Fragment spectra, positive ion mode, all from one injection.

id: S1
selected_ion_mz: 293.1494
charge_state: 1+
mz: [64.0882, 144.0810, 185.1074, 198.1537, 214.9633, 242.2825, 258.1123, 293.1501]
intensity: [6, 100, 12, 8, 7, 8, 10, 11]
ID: Precursor loses H2O + NH3 to 258.1123. Main product ions: 185.1074 C12H13N2+, 144.0810 C10H10N+. Ion C15H21N2O4+, likely [M+H]+ of C15H20N2O4; structure open. (p = 0.78). It comes off at 1.5 min.
Structure candidates for C15H20N2O4 [M+H]+, most likely first: 2-[2-(1H-indol-3-yl)ethylamino]oxane-3,4,5-triol, OC1COC(NCCc2c[nH]c3ccccc23)C(O)C1O 0.08; OCC(O)C(O)C(O)C1NCCc2c1[nH]c1ccccc21 (in silico) 0.08; not listed 0.84

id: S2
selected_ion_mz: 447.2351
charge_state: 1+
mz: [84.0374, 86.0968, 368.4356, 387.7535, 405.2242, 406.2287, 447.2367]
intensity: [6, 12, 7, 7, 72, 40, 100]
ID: Precursor loses C2H2O to 405.2242. Fragments with one fitting formula: 86.0968 C5H12N+. It comes off at 3.0 min.

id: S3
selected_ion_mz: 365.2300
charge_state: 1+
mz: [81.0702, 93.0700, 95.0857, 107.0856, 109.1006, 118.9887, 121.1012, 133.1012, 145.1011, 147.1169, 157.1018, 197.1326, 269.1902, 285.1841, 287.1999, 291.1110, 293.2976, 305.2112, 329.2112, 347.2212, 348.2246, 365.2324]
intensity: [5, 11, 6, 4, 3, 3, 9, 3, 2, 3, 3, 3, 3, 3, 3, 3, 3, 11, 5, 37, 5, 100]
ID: Fragments with one fitting formula: 121.1012 C9H13+, 95.0857 C7H11+, 93.0700 C7H9+. It comes off at 4.1 min.

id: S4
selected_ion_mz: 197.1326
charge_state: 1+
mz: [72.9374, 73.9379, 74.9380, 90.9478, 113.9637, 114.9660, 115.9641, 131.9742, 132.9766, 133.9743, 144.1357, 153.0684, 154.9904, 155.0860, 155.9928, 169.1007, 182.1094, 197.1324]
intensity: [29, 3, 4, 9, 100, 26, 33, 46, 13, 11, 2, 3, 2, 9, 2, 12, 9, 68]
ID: Precursor loses C2H4 to 169.1007. Ion formula probably C15H17+. This spectrum alone may not be enough to confirm it. Much of the strong signal is not assigned to this ion. It comes off at 5.1 min.

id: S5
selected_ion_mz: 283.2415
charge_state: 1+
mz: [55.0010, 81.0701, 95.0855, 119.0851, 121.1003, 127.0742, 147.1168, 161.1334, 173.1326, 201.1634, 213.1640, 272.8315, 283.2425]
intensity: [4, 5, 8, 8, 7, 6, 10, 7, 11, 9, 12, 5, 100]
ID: Fragment formulas: 213.1640 C16H21+, 201.1634 C15H21+, 173.1326 C13H17+, 147.1168 C11H15+. Ion formula probably C21H31+. (p = 0.70). It comes off at 5.6 min.
Structure candidates, most likely first: C=CC1CCC2C3C(O)CC4CC(O)CCC4(C)C3CCC12C as [M+H-2H2O]+ 0.18; C=CC1CCC2C3CCC4CC(O)CCC4(C)C3CC(O)C12C as [M+H-2H2O]+ 0.09; 3alpha-hydroxy-5alpha-pregnan-20-one, CC(=O)C1CCC2C3CCC4CC(O)CCC4(C)C3CCC12C as [M+H-2H2O]+ 0.03; Allylestrenol, C=CCC1(O)CCC2C3CCC4=CCCCC4C3CCC21C as [M+H-H2O]+ 0.03; not listed 0.67

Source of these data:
Source: Rattus
Acquired on: Q Exactive
Preparation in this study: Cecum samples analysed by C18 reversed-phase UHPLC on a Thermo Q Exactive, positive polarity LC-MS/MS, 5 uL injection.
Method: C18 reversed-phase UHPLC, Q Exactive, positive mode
Material: cecum
Title: SEED - Rat Cecum
